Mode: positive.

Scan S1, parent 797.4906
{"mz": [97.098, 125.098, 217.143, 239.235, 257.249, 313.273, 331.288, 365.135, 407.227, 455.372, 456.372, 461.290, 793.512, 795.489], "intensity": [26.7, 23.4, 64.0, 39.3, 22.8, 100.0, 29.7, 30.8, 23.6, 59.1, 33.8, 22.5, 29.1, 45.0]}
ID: No formula scored well. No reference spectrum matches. Retention time: 5.9 min.

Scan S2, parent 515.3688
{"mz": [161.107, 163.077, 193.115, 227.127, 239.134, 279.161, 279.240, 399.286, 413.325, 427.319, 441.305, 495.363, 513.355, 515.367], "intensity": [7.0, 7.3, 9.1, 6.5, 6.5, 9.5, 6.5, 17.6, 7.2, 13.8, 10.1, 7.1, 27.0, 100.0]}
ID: Mass differences fit HF to 495.363. Fragments with one fitting formula: 161.107 C10H13N2+. No formula scored well. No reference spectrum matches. Retention time: 6.5 min.

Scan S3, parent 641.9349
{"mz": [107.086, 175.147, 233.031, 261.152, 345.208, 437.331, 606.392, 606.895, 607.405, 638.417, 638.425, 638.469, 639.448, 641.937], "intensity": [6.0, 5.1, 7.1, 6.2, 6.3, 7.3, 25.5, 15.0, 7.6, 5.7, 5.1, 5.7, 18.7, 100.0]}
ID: Mass differences fit H2O + NH3 to 606.895. Fragments with one fitting formula: 107.086 C8H11+. No formula scored well. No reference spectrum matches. Retention time: 7.1 min.

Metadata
Organism listed for the study: Homo sapiens
Mass spectrometer: maXis
Study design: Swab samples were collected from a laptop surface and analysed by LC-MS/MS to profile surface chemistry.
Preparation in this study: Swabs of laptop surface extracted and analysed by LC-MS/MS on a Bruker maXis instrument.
Material: laptop surface swab
Setting: laptop surface
Title: laptop v3
